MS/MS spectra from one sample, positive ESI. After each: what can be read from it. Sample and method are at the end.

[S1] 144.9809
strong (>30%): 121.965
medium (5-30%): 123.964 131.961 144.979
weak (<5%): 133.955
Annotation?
Likely inorganic or metal-containing ion. Confidence 0.80. tR 809 s.

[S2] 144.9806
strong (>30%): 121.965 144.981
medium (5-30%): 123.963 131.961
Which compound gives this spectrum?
Likely inorganic or metal-containing ion. Confidence 0.80. tR 809 s.

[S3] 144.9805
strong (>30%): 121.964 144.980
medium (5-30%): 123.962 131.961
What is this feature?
Likely inorganic or metal-containing ion. A better scan would help confirm this. Confidence 0.75. tR 811 s.

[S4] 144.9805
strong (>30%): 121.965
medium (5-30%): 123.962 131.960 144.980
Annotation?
Likely inorganic or metal-containing ion. A better scan would help confirm this. Confidence 0.75. tR 813 s.

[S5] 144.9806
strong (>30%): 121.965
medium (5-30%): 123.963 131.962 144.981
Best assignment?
Likely inorganic or metal-containing ion. Confidence 0.80. tR 813 s.

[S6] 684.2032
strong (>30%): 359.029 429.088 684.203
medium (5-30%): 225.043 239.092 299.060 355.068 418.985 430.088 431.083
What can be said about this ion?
Likely siloxane background ion. A better scan would help confirm this. Confidence 0.93. tR 815 s.

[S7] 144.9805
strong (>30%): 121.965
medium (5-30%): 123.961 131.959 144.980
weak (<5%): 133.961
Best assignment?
Likely inorganic or metal-containing ion. A better scan would help confirm this. Confidence 0.72. tR 815 s.

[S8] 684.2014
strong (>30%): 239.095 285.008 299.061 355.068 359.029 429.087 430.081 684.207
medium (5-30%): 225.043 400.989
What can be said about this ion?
Likely siloxane background ion. Confidence 0.95. tR 816 s.

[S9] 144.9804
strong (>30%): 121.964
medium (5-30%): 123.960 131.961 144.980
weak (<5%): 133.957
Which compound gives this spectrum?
Likely inorganic or metal-containing ion. Confidence 0.80. tR 817 s.

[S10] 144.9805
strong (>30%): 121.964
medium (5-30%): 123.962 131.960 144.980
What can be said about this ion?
Likely inorganic or metal-containing ion. A better scan would help confirm this. Confidence 0.76. tR 819 s.

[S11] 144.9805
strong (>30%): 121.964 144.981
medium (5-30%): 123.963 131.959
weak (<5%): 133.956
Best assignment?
Likely inorganic or metal-containing ion. A better scan would help confirm this. Confidence 0.74. tR 820 s.

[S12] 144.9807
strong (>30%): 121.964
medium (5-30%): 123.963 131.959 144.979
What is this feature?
Likely inorganic or metal-containing ion. A better scan would help confirm this. Confidence 0.75. tR 821 s.

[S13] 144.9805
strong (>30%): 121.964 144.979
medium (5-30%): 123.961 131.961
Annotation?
Likely inorganic or metal-containing ion. A better scan would help confirm this. Confidence 0.76. tR 821 s.

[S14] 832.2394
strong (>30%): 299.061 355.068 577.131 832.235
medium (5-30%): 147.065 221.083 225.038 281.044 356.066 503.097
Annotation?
Likely siloxane background ion. A better scan would help confirm this. Confidence 0.93. tR 822 s.

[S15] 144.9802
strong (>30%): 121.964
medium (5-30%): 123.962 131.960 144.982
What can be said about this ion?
Likely inorganic or metal-containing ion. Confidence 0.80. tR 822 s.

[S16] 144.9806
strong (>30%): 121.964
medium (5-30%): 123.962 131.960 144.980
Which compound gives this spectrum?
Likely inorganic or metal-containing ion. Confidence 0.80. tR 823 s.

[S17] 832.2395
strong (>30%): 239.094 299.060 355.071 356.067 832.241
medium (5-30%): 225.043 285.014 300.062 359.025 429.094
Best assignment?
Likely siloxane background ion. A better scan would help confirm this. Confidence 0.93. tR 824 s.

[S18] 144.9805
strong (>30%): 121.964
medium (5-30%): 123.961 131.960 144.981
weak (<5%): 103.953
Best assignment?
Likely inorganic or metal-containing ion. A better scan would help confirm this. Confidence 0.76. tR 824 s.

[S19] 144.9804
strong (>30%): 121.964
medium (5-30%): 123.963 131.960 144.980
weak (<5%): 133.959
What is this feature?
Likely inorganic or metal-containing ion. Confidence 0.80. tR 825 s.

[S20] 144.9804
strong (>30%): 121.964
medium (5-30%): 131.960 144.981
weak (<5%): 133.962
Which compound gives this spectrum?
Likely inorganic or metal-containing ion. Confidence 0.80. tR 826 s.

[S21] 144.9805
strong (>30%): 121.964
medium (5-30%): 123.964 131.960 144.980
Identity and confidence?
Likely inorganic or metal-containing ion. A better scan would help confirm this. Confidence 0.75. tR 829 s.

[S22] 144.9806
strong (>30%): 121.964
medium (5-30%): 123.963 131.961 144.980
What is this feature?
Likely inorganic or metal-containing ion. A better scan would help confirm this. Confidence 0.77. tR 830 s.

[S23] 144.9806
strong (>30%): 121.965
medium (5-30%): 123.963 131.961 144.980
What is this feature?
Likely inorganic or metal-containing ion. Confidence 0.80. tR 831 s.

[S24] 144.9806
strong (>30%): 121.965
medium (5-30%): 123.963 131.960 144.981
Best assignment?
Likely inorganic or metal-containing ion. A better scan would help confirm this. Confidence 0.77. tR 832 s.

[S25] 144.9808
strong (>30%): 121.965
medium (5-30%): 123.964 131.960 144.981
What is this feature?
Likely inorganic or metal-containing ion. Confidence 0.80. tR 834 s.

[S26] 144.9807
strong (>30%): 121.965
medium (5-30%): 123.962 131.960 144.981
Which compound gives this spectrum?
Likely inorganic or metal-containing ion. A better scan would help confirm this. Confidence 0.77. tR 835 s.

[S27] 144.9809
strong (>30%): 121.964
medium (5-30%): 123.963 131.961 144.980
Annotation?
Likely inorganic or metal-containing ion. Confidence 0.80. tR 835 s.

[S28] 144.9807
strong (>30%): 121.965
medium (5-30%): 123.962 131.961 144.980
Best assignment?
Likely inorganic or metal-containing ion. Confidence 0.80. tR 836 s.

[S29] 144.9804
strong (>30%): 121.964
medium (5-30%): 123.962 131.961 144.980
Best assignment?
Likely inorganic or metal-containing ion. Confidence 0.80. tR 837 s.

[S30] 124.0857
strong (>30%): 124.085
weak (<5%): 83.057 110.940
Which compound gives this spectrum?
Ion formula probably C6H10N3+. A better scan would help confirm this. tR 838 s.

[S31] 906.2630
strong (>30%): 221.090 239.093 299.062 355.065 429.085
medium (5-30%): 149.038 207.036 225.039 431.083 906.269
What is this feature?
Likely siloxane background ion. A better scan would help confirm this. Confidence 0.93. tR 838 s.

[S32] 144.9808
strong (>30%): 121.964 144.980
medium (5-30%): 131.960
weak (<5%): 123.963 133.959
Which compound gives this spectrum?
Likely inorganic or metal-containing ion. A better scan would help confirm this. Confidence 0.77. tR 838 s.

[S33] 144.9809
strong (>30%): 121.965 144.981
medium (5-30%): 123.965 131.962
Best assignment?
Likely inorganic or metal-containing ion. Confidence 0.80. tR 839 s.

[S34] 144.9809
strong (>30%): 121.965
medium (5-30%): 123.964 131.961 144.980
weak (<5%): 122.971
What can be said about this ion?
Likely inorganic or metal-containing ion. Confidence 0.80. tR 840 s.

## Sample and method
Source: Citrus medica
Instrument: maXis 4G
Preparation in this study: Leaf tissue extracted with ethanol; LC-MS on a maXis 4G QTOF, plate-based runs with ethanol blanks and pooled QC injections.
Sample: strain: Citron; extract: ethanol; material: leaf
Study: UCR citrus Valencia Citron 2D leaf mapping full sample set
